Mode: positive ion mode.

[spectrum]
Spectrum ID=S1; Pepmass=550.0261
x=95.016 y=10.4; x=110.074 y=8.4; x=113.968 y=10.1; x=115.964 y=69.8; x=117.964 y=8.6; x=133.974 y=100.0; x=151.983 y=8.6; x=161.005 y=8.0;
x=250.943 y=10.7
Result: Likely inorganic or metal-containing ion. It comes off at 749 s.

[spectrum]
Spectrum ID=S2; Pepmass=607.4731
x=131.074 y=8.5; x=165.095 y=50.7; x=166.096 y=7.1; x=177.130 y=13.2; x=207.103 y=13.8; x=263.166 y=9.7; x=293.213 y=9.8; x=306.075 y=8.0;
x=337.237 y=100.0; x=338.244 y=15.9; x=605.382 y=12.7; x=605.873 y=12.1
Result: Ranked ion formulas (unconfirmed): C32H67N2O6S+ 0.12. It comes off at 451 s.

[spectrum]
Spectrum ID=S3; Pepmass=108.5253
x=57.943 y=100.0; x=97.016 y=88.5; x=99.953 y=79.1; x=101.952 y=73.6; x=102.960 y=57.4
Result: Likely inorganic or metal-containing ion. This scan alone may not settle the call. It comes off at 737 s.

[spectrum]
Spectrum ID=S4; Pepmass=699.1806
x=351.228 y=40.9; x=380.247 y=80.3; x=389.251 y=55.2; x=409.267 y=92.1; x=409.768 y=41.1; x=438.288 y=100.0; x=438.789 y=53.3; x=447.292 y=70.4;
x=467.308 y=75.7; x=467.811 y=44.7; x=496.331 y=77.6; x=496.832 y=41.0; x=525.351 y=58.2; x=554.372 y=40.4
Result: No confident match or formula. It comes off at 691 s.

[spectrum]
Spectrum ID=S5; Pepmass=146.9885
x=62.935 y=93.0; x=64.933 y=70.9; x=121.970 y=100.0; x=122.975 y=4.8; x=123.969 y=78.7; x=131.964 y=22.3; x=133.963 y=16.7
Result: Likely inorganic or metal-containing ion. It comes off at 710 s.

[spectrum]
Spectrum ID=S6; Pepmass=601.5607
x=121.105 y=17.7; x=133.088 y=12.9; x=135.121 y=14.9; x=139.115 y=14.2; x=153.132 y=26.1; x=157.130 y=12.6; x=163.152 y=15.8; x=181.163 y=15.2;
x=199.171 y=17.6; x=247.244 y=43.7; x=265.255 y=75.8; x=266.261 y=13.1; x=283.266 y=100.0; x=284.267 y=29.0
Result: No annotation. It comes off at 439 s.

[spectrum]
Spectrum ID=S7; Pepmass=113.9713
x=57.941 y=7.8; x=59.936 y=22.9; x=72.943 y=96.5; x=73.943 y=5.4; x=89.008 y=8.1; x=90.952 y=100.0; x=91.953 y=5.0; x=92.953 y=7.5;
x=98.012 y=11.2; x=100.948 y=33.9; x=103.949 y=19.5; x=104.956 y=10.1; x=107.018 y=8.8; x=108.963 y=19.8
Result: Likely inorganic or metal-containing ion. It comes off at 742 s.

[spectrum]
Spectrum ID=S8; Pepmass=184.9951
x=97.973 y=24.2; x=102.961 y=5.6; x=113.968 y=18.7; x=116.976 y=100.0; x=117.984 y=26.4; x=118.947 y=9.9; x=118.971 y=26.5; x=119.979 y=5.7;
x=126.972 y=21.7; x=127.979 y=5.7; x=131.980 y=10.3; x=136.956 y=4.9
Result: Likely inorganic or metal-containing ion. It comes off at 739 s.

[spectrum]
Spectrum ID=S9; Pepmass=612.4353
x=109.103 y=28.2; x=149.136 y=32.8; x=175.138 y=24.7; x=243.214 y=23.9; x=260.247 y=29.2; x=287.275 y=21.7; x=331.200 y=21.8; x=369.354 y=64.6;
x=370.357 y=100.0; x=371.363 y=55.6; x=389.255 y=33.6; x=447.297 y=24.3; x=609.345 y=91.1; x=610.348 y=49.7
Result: No confident match or formula. It comes off at 508 s.

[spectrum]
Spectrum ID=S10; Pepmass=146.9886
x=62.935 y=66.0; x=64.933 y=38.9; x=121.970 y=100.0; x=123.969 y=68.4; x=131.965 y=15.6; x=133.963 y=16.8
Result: Likely inorganic or metal-containing ion. It comes off at 732 s.

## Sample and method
Organism: Mus musculus
Mass spectrometer: impact
Preparation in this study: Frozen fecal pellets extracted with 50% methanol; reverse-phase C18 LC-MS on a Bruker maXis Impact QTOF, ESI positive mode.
Run details: time: day 64 post-infection; extract: 50% methanol; health: Chagas disease (infected); material: feces; latitude and longitude as deposited: 32.84 N, 117.26 W; method: LC-MS C18 positive ESI, maXis Impact; treatment: Trypanosoma cruzi infection (CL+Luc); infection phase: post
